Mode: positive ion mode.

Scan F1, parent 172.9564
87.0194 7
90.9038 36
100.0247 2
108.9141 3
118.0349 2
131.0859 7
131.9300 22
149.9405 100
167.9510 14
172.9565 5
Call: Likely inorganic or metal-containing ion. (p = 0.80). Observed at 451 s.

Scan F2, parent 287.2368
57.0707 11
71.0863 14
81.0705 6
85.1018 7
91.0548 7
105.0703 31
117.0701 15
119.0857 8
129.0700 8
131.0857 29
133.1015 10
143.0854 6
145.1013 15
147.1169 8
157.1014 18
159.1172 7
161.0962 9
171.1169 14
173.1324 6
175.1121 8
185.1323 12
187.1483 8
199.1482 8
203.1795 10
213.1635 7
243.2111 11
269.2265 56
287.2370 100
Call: C20H31O+; most likely C20H32O2 as [M+H-H2O]+. No structure assigned. (p = 0.86). Observed at 468 s.
Fragment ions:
  m/z 287.2370 precursor
  m/z 269.2265 C20H29+
  m/z 243.2111 C18H27+
  m/z 213.1635 C16H21+
  m/z 203.1795 C15H23+
  m/z 199.1482 C15H19+
  m/z 187.1483 C14H19+
  m/z 185.1323 C14H17+
  m/z 175.1121 C12H15O+
  m/z 173.1324 C13H17+
  m/z 171.1169 C13H15+
  m/z 161.0962 C11H13O+
  m/z 159.1172 C12H15+
  m/z 157.1014 C12H13+
  m/z 147.1169 C11H15+
  m/z 145.1013 C11H13+
  m/z 143.0854 C11H11+
  m/z 133.1015 C10H13+
  m/z 131.0857 C10H11+
  m/z 129.0700 C10H9+
  m/z 119.0857 C9H11+
  m/z 117.0701 C9H9+
  m/z 105.0703 C8H9+
  m/z 91.0548 C7H7+
  m/z 85.1018 C6H13+
  m/z 81.0705 C6H9+
  m/z 71.0863 C5H11+
  m/z 57.0707 C4H9+

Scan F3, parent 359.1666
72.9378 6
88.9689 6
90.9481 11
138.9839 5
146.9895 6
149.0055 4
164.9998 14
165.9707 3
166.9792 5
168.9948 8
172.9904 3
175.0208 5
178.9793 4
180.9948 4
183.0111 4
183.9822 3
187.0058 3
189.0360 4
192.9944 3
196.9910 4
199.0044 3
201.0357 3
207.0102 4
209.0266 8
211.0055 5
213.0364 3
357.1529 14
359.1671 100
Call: Reads as iron adduct ion (FeC17H34NOCl+). (p = 0.66). Observed at 469 s.

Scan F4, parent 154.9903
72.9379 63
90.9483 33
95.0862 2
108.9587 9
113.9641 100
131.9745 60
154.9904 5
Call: Likely inorganic or metal-containing ion. (p = 0.80). Observed at 471 s.

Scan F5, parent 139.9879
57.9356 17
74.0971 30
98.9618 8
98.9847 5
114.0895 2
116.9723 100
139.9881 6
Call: Likely inorganic or metal-containing ion. (p = 0.80). Observed at 470 s.

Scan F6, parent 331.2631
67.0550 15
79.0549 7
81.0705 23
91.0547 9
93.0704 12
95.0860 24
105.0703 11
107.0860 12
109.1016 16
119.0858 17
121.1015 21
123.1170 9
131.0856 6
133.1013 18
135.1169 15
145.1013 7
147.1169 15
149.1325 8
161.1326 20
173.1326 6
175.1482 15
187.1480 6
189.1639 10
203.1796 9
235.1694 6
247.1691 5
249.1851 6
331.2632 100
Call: Tentatively the lipid FA 22:4;O (C22H36O3, [M+H-H2O]+). (p = 0.84). Observed at 477 s.
Fragment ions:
  m/z 331.2632 precursor
  m/z 249.1851 C16H25O2+
  m/z 247.1691 C16H23O2+
  m/z 235.1694 C15H23O2+
  m/z 203.1796 C15H23+
  m/z 189.1639 C14H21+
  m/z 187.1480 C14H19+
  m/z 175.1482 C13H19+
  m/z 173.1326 C13H17+
  m/z 161.1326 C12H17+
  m/z 149.1325 C11H17+
  m/z 147.1169 C11H15+
  m/z 145.1013 C11H13+
  m/z 135.1169 C10H15+
  m/z 133.1013 C10H13+
  m/z 131.0856 C10H11+
  m/z 123.1170 C9H15+
  m/z 121.1015 C9H13+
  m/z 119.0858 C9H11+
  m/z 109.1016 C8H13+
  m/z 107.0860 C8H11+
  m/z 105.0703 C8H9+
  m/z 95.0860 C7H11+
  m/z 93.0704 C7H9+
  m/z 91.0547 C7H7+
  m/z 81.0705 C6H9+
  m/z 79.0549 C6H7+
  m/z 67.0550 C5H7+

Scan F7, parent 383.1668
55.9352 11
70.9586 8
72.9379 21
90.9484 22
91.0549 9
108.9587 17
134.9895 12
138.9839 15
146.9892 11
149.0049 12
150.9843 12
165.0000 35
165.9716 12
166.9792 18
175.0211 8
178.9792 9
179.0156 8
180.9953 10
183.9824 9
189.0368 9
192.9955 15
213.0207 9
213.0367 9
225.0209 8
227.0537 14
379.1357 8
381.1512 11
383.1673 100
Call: Reads as iron adduct ion (FeC14H35N2O4S+). (p = 0.58). Observed at 463 s.

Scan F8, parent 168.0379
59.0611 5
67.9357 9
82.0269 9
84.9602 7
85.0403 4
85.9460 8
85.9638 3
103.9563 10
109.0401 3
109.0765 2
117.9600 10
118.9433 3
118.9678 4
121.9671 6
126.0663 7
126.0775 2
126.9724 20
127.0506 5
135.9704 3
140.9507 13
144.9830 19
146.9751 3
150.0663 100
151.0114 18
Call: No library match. No formula scored well. Losses from the precursor: NH3 to 151.0114. Observed at 450 s.

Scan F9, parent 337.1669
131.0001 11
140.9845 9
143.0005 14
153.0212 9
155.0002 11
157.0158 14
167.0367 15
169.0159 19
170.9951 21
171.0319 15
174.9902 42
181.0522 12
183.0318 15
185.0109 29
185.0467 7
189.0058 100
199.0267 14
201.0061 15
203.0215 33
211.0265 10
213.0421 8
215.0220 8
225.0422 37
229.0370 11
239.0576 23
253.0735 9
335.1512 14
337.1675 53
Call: Likely metal adduct ion. (p = 0.88). Observed at 473 s.

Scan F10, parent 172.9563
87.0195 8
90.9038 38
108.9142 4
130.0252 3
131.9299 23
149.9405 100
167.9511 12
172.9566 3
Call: Likely inorganic or metal-containing ion. (p = 0.80). Observed at 474 s.

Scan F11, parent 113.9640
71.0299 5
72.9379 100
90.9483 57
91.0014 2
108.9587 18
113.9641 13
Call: Reads as iron adduct ion (FeC2H4NO+). (p = 0.97). Observed at 459 s.

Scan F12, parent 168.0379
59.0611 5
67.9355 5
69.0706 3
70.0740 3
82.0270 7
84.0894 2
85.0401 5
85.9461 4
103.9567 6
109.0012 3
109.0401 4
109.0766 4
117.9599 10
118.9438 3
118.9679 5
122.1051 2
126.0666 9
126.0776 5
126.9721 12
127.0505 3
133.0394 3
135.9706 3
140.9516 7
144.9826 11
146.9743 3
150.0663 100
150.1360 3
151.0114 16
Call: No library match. No formula scored well. Losses from the precursor: NH3 to 151.0114. Observed at 472 s.

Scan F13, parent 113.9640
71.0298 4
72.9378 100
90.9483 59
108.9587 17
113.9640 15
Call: Reads as iron adduct ion (FeC2H4NO+). (p = 0.97). Observed at 479 s.

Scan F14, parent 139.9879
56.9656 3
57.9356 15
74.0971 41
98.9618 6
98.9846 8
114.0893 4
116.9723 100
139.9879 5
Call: Likely inorganic or metal-containing ion. (p = 0.80). Observed at 450 s.

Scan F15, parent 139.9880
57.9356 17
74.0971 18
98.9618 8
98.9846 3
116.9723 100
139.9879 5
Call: Likely inorganic or metal-containing ion. (p = 0.80). Observed at 491 s.

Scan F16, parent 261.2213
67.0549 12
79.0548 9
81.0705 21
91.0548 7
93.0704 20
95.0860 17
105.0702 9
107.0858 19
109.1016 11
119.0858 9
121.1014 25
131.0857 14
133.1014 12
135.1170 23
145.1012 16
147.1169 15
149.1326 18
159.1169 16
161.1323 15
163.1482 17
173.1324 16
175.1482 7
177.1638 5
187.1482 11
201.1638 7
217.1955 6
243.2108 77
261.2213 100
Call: Tentatively the lipid FA 18:3 (C18H30O2, [M+H-H2O]+). (p = 0.54). Observed at 448 s.
Fragment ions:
  m/z 261.2213 precursor
  m/z 243.2108 C18H27+
  m/z 217.1955 C16H25+
  m/z 201.1638 C15H21+
  m/z 187.1482 C14H19+
  m/z 177.1638 C13H21+
  m/z 175.1482 C13H19+
  m/z 173.1324 C13H17+
  m/z 163.1482 C12H19+
  m/z 161.1323 C12H17+
  m/z 159.1169 C12H15+
  m/z 149.1326 C11H17+
  m/z 147.1169 C11H15+
  m/z 145.1012 C11H13+
  m/z 135.1170 C10H15+
  m/z 133.1014 C10H13+
  m/z 131.0857 C10H11+
  m/z 121.1014 C9H13+
  m/z 119.0858 C9H11+
  m/z 109.1016 C8H13+
  m/z 107.0858 C8H11+
  m/z 105.0702 C8H9+
  m/z 95.0860 C7H11+
  m/z 93.0704 C7H9+
  m/z 91.0548 C7H7+
  m/z 81.0705 C6H9+
  m/z 79.0548 C6H7+
  m/z 67.0549 C5H7+

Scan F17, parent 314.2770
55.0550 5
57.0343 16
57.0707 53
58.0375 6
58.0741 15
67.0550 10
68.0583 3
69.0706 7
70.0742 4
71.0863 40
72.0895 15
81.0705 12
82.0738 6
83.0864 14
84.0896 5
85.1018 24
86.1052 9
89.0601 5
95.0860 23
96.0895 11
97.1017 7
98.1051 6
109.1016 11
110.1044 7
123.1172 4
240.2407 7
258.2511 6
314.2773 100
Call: Tentatively the lipid MG 16:0 (C19H38O4, [M+H-H2O]+). The selected precursor is its M+1 isotope peak. (p = 0.60). Observed at 464 s.

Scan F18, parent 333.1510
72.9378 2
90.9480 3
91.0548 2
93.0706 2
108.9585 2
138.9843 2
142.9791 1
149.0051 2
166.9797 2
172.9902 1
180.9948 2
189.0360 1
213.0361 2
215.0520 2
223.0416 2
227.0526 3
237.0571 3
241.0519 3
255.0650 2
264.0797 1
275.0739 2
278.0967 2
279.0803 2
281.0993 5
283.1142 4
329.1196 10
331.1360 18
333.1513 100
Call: Reads as iron adduct ion (FeC16H27N3O+). A better scan would help confirm this. (p = 0.63). Observed at 449 s.

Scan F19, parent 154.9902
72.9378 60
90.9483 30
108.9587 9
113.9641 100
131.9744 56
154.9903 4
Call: Likely inorganic or metal-containing ion. (p = 0.80). Observed at 450 s.

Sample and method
Sample origin: Mus musculus
Acquired on: Q Exactive
Preparation in this study: Serum extracted with 80% methanol, injected in 50% methanol with 1 uM sulfadimethoxine; C18 reversed-phase UHPLC on Thermo Q Exactive, positive mode MS/MS.
Material: blood serum
Extract: 80% methanol
Treatment: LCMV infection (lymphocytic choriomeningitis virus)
Method: C18 RP UHPLC, Q Exactive, positive mode
Data set: Lab Serum Samples 11122019
Tags: Mouse, serum
Repository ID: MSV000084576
